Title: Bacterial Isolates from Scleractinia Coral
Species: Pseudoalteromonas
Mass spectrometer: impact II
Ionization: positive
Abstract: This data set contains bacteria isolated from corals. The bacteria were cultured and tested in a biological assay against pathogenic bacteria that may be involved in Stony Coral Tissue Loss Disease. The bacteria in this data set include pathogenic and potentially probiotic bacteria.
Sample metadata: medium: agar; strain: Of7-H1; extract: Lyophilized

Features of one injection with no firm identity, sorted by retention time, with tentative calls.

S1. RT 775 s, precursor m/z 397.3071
308.258, Intensität 1.00 C19H34NO2+ / 397.305, Intensität 0.43 C22H41N2O4+ precursor / 168.138, Intensität 0.18 C10H18NO+ / 80.049, Intensität 0.05 C5H6N+
-> Ion formula probably C22H41N2O4+. Likely class: Carboxylic acids and derivatives. Estimated probability 0.52.

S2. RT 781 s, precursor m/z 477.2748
158.081, Intensität 1.00 C7H12NO3+ / 227.139, Intensität 0.54 C11H19N2O3+ / 79.054, Intensität 0.05 C6H7+
-> The ion is C29H37N2O4+. This ion alone may not settle the call. Estimated probability 0.93.

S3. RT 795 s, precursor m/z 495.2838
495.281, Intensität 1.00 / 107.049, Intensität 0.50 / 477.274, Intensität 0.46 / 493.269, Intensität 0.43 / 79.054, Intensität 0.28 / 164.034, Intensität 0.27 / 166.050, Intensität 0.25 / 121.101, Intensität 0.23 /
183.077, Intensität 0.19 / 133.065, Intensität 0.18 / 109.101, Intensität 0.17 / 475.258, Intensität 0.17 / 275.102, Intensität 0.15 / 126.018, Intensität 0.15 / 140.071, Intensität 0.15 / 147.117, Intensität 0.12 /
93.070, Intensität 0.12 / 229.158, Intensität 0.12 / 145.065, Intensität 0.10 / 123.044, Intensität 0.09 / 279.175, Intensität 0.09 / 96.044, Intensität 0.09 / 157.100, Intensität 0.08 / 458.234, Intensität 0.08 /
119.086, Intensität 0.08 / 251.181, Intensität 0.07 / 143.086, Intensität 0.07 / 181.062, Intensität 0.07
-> Neutral losses: H2O to 477.274. Low-mass fragments fit 157.100 C12H13+, 147.117 C11H15+, 143.086 C11H11+, 126.018 C5H4NO3+, 121.101 C9H13+, 119.086 C9H11+, 109.101 C8H13+, 93.070 C7H9+, 79.054 C6H7+. Tentative formulas, best first: C29H39N2O5+, score 0.42. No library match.

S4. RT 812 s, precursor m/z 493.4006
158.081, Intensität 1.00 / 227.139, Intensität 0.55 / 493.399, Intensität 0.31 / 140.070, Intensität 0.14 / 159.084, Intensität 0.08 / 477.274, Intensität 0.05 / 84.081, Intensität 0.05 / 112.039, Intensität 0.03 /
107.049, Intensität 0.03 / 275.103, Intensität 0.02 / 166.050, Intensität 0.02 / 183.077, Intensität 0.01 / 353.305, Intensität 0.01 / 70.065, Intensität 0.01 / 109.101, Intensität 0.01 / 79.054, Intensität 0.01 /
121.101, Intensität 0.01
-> Tentative formulas, best first: C29H53N2O4+, score 0.75. If C29H53N2O4+: fragment formulas: 227.139 C11H19N2O3+, 158.081 C7H12NO3+, 140.070 C7H10NO2+, 84.081 C5H10N+. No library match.

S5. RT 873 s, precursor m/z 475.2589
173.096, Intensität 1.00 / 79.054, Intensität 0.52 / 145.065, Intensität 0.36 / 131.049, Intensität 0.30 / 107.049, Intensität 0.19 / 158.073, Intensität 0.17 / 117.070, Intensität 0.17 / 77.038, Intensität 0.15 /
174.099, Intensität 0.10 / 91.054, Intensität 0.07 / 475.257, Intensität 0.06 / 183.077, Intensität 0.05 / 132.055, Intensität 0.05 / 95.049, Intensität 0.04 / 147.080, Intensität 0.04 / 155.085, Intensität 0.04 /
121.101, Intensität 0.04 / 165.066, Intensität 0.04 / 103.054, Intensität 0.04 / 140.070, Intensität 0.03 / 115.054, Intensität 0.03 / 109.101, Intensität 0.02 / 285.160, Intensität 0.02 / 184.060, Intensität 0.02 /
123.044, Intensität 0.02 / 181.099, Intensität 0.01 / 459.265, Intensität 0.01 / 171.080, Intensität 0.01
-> Low-mass fragments fit 117.070 C9H9+, 91.054 C7H7+, 79.054 C6H7+, 77.038 C6H5+. Tentative formulas, best first: C29H35N2O4+, score 0.33. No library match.

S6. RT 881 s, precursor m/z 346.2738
346.274, Intensität 1.00 C22H36NO2+ precursor / 164.070, Intensität 0.24 C9H10NO2+ / 151.063, Intensität 0.16 C8H9NO2+• / 178.086, Intensität 0.08 C10H12NO2+ / 206.116, Intensität 0.05 C12H16NO2+
-> Likely formula C22H35NO2 ([M+H]+, ion C22H36NO2+). Estimated probability 0.71.

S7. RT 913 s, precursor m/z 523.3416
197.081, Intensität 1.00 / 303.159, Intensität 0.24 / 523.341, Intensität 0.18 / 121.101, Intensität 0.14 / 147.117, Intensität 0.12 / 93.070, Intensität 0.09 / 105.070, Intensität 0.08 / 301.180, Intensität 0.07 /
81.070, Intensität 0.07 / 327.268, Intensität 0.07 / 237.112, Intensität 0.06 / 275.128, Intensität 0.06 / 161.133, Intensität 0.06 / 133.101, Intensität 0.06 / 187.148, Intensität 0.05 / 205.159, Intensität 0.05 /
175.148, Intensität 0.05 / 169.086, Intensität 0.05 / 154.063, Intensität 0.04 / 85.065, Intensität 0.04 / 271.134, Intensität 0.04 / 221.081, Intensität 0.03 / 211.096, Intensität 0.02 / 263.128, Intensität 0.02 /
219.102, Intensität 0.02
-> Low-mass fragments fit 161.133 C12H17+, 147.117 C11H15+, 133.101 C10H13+, 121.101 C9H13+, 105.070 C8H9+, 93.070 C7H9+, 81.070 C6H9+. Tentative formulas, best first: C33H47O5+, score 0.46. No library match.

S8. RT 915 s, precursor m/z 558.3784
197.081, Intensität 1.00 C10H13O4+ / 303.160, Intensität 0.19 C18H23O4+ / 121.102, Intensität 0.17 C9H13+ / 147.116, Intensität 0.13 C11H15+ / 523.342, Intensität 0.12 C33H47O5+ / 113.096, Intensität 0.11 C7H13O+ / 275.128, Intensität 0.11 C16H19O4+ / 95.086, Intensität 0.09 C7H11+ /
81.070, Intensität 0.08 C6H9+ / 161.133, Intensität 0.07 C12H17+ / 237.112, Intensität 0.07 C13H17O4+ / 205.158, Intensität 0.07 C14H21O+ / 187.148, Intensität 0.07 C14H19+ / 133.101, Intensität 0.06 C10H13+ / 139.112, Intensität 0.05 C9H15O+ / 231.101, Intensität 0.04 C14H15O3+ /
327.268, Intensität 0.04 C23H35O+ / 173.133, Intensität 0.04 C13H17+ / 181.086, Intensität 0.04 / 151.075, Intensität 0.03 / 261.113, Intensität 0.03
-> Likely formula C33H48O6 ([M+NH4]+, ion C33H52NO6+). Estimated probability 0.85.

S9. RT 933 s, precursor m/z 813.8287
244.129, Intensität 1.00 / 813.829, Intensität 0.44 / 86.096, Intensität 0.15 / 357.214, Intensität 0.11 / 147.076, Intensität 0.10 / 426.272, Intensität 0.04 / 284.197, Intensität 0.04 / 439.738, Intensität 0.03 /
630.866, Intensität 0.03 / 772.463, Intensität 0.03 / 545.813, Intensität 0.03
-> Low-mass fragments fit 147.076 C5H11N2O3+, 86.096 C5H12N+. No confident formula. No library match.

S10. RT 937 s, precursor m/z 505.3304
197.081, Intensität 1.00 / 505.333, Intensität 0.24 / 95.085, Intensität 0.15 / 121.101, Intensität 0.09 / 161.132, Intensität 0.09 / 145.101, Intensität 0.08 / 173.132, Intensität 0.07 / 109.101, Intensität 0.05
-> Tentative formulas, best first: C33H45O4+, score 0.59; C25H49N2O6S+, score 0.22. Top candidate: [M+H]+ of C33H44O4. If C33H45O4+: fragment formulas: 197.081 C10H13O4+, 173.132 C13H17+, 161.132 C12H17+, 145.101 C11H13+, 121.101 C9H13+, 109.101 C8H13+, 95.085 C7H11+. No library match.

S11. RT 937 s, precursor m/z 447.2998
447.300, Intensität 1.00 C29H39N2O2+ precursor / 330.243, Intensität 0.55 C21H32NO2+ / 302.248, Intensität 0.37 C20H32NO+ / 136.075, Intensität 0.05 C8H10NO+
-> Ion formula probably C29H39N2O2+. Estimated probability 0.71.

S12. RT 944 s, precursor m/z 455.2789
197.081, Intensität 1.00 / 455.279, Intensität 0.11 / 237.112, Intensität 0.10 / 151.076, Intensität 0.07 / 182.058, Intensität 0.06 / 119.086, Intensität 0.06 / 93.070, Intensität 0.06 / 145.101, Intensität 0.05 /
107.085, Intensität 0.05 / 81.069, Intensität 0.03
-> Tentative formulas, best first: C28H39O5+, score 0.82. If C28H39O5+: assigned ions: 237.112 C13H17O4+, 197.081 C10H13O4+, 151.076 C9H11O2+, 145.101 C11H13+, 119.086 C9H11+, 107.085 C8H11+, 93.070 C7H9+. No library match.

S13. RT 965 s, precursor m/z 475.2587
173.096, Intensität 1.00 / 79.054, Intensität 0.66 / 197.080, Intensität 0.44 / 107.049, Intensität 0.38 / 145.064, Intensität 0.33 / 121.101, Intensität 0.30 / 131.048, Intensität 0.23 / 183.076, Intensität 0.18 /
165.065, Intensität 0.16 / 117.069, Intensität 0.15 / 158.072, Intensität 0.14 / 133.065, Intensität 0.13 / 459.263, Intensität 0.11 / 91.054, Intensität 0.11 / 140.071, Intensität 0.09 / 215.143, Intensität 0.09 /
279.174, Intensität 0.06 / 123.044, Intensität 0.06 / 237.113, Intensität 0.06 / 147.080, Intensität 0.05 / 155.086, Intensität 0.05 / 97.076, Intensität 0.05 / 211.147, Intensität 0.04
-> Low-mass fragments fit 155.086 C12H11+, 121.101 C9H13+, 117.069 C9H9+, 97.076 C5H9N2+, 91.054 C7H7+, 79.054 C6H7+. Tentative formulas, best first: C29H35N2O4+, score 0.27. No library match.

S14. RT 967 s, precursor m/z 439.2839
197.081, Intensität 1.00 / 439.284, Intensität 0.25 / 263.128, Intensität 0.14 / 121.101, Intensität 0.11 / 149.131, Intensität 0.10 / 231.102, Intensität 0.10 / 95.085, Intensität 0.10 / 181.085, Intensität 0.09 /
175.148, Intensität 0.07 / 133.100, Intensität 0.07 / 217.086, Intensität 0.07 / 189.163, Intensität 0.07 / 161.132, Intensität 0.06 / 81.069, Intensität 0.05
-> Tentative formulas, best first: C28H39O4+, score 0.82. Top candidate: [M+H]+ of C28H38O4. If C28H39O4+: fragment formulas: 263.128 C15H19O4+, 231.102 C14H15O3+, 217.086 C13H13O3+, 197.081 C10H13O4+, 189.163 C14H21+, 181.085 C10H13O3+, 175.148 C13H19+, 161.132 C12H17+, 149.131 C11H17+, 133.100 C10H13+, 121.101 C9H13+, 95.085 C7H11+, 81.069 C6H9+. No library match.

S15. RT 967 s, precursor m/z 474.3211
197.081, Intensität 1.00 C10H13O4+ / 173.096, Intensität 0.49 C12H13O+ / 79.054, Intensität 0.22 C6H7+ / 121.101, Intensität 0.21 C9H13+ / 145.064, Intensität 0.15 C10H9O+ / 107.049, Intensität 0.12 C7H7O+ / 93.070, Intensität 0.11 C7H9+ / 237.112, Intensität 0.10 C13H17O4+ /
117.069, Intensität 0.08 C9H9+ / 263.128, Intensität 0.08 C15H19O4+ / 158.072, Intensität 0.07 / 231.101, Intensität 0.06 C14H15O3+ / 181.086, Intensität 0.06 C10H13O3+ / 139.111, Intensität 0.06 C9H15O+ / 133.102, Intensität 0.05 / 154.062, Intensität 0.04 /
165.067, Intensität 0.04 / 147.116, Intensität 0.04 C11H15+ / 174.099, Intensität 0.04
-> Likely formula C28H40O5 ([M+NH4]+, ion C28H44NO5+). Estimated probability 0.76.

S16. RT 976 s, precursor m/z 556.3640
197.081, Intensität 1.00 C10H13O4+ / 539.336, Intensität 0.18 C33H47O6+ / 113.096, Intensität 0.13 C7H13O+ / 121.101, Intensität 0.09 C9H13+ / 237.112, Intensität 0.06 C13H17O4+ / 95.086, Intensität 0.06 C7H11+ / 231.101, Intensität 0.06 C14H15O3+ / 133.101, Intensität 0.05 C10H13+ /
145.101, Intensität 0.05 C11H13+ / 81.070, Intensität 0.05 C6H9+
-> Likely formula C33H46O6 ([M+NH4]+, ion C33H50NO6+). Estimated probability 0.86.

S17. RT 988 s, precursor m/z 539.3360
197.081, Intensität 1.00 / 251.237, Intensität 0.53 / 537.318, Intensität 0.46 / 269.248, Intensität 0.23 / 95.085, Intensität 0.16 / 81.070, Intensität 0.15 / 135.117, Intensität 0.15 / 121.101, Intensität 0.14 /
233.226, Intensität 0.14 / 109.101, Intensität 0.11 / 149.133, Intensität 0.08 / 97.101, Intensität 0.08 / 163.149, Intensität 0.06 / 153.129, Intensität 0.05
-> Tentative formulas, best first: C33H47O6+, score 0.54; C26H52O9P+, score 0.13. If C33H47O6+: fragment formulas: 269.248 C17H33O2+, 251.237 C17H31O+, 233.226 C17H29+, 197.081 C10H13O4+, 163.149 C12H19+, 149.133 C11H17+, 135.117 C10H15+, 121.101 C9H13+, 109.101 C8H13+, 97.101 C7H13+, 95.085 C7H11+, 81.070 C6H9+. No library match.

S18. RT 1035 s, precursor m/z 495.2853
495.285, Intensität 1.00 C29H39N2O5+ precursor / 477.274, Intensität 0.56 C29H37N2O4+ / 183.077, Intensität 0.24 C8H11N2O3+ / 275.102, Intensität 0.17 C14H15N2O4+ / 229.159, Intensität 0.16 C16H21O+ / 107.049, Intensität 0.13 C7H7O+ / 139.086, Intensität 0.12 C7H11N2O+ / 109.102, Intensität 0.08 C8H13+ /
81.070, Intensität 0.05 C6H9+
-> Likely formula C29H38N2O5 ([M+H]+, ion C29H39N2O5+). Estimated probability 0.83.
Ranked candidates for C29H38N2O5 [M+H]+: Ikarugamycin epoxide, CCC1C(C)CC2C3CC4C=CC(O)=C5C(=O)NC(CCCNC(=O)C=CCC4C3C3OC3C12)C5=O, p=10% | Xanthobaccin C, CCC1CC2CC3C4CC=CC(=O)NCCCC5NC(=O)C(=C5O)C(=O)C=CC4CC(=O)C3C2C1C, p=10% | something else, p=80%

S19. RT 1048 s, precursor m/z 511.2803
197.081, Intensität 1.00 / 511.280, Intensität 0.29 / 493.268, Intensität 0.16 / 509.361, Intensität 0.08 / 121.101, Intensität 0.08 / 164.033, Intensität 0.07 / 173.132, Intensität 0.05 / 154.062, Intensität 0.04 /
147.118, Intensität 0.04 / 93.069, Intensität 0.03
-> Neutral losses: H2O to 493.268. Tentative formulas, best first: C29H39N2O6+, score 0.66. Top candidate: [M+H]+ of C29H38N2O6. If C29H39N2O6+: fragment formulas: 493.268 C29H37N2O5+, 197.081 C10H13O4+, 173.132 C13H17+, 164.033 C8H6NO3+, 121.101 C9H13+. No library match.
